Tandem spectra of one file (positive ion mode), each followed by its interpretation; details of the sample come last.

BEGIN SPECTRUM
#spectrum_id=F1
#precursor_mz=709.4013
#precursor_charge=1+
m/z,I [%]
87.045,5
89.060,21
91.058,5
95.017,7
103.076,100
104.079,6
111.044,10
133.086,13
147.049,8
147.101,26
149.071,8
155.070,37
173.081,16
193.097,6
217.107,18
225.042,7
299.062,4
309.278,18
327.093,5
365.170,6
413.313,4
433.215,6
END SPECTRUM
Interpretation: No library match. No confident formula. Low-mass fragments fit 89.060 C4H9O2+. Possible markers: 89.060 (polyethylene glycol unit). Elutes at 508 s.

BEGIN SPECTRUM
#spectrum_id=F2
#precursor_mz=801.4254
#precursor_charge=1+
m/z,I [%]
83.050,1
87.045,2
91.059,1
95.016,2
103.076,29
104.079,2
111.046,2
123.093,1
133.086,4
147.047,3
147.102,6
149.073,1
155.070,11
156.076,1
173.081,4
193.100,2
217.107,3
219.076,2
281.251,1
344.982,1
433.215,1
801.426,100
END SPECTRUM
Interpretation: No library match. No confident formula. Low-mass fragments fit 123.093 C7H11N2+, 87.045 C4H7O2+. Elutes at 451 s.

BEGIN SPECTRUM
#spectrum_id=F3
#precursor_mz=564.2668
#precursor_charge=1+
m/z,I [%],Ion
83.051,11,C5H7O+
89.060,17,C4H9O2+
99.044,25,C5H7O2+
101.060,13,C5H9O2+
103.076,22,C5H11O2+
111.044,51,C6H7O2+
114.093,14,
123.093,11,
129.055,30,C6H9O3+
130.159,12,
147.065,10,C6H11O4+
149.071,17,
155.070,94,
158.120,11,C8H16NO2+
173.081,84,
185.081,48,C9H13O4+
217.107,80,C10H17O5+
219.076,10,
389.179,13,C18H29O9+ (C7H13NO4 lost)
401.180,100,C19H29O9+ (C6H13NO4 lost)
402.183,29,
547.238,25,C25H39O13+ (NH3 lost)
END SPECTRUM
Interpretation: Likely formula C25H38O13 ([M+NH4]+, ion C25H42NO13+). Estimated probability 0.79. Elutes at 263 s.

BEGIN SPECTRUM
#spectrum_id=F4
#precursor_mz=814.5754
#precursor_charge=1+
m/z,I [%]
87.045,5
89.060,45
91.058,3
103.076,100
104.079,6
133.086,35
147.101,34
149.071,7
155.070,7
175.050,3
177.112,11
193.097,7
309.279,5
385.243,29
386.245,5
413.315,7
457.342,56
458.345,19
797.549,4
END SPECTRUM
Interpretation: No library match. No confident formula. Low-mass fragments fit 89.060 C4H9O2+, 87.045 C4H7O2+. Possible markers: 89.060 (polyethylene glycol unit). Elutes at 498 s.

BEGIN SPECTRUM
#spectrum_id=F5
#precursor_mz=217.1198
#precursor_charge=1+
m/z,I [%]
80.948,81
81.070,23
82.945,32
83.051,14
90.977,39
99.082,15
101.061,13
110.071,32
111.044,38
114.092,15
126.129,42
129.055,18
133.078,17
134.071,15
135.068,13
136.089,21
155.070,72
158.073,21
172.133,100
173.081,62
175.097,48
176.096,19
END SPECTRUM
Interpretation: Ion formula probably C10H13N6+. A better scan would help confirm this. Elutes at 650 s.

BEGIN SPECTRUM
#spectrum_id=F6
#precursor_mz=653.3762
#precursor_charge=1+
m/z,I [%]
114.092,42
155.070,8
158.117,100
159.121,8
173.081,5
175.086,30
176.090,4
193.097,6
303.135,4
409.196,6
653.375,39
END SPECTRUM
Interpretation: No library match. Candidate ion formulas, none certain: C35H54N2NaO8+ 0.15. Elutes at 128 s.

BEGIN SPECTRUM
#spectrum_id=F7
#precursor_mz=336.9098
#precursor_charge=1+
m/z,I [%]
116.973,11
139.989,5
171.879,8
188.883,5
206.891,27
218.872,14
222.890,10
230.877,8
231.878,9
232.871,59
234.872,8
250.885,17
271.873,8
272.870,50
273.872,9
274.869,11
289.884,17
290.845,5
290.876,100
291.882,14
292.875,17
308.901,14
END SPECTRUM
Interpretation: Likely inorganic or metal-containing ion. Estimated probability 0.80. Elutes at 658 s.

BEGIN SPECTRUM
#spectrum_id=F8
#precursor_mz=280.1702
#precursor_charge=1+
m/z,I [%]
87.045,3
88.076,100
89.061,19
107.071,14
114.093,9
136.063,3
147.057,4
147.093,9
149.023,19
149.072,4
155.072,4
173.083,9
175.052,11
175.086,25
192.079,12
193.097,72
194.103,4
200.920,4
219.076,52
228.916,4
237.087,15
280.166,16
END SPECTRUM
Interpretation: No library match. No confident formula. Low-mass fragments fit 89.061 C4H9O2+, 88.076 C4H10NO+. Possible markers: 89.061 (polyethylene glycol unit). Elutes at 95 s.

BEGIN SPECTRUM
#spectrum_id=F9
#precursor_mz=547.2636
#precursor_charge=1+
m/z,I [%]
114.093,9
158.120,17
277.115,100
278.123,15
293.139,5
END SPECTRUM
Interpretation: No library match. Candidate ion formulas, none certain: C26H40N2NaO9+ 0.21. Low-mass fragments fit 158.120 C8H16NO2+. Elutes at 82 s.

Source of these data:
Organism or sample type: Homo sapiens
Instrument: Q Exactive
Preparation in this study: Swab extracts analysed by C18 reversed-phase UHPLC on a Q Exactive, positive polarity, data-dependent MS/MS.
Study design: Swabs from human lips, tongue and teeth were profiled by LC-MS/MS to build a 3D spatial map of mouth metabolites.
Method: C18 RP-UHPLC, Q Exactive, positive mode
Material: mouth swab
Data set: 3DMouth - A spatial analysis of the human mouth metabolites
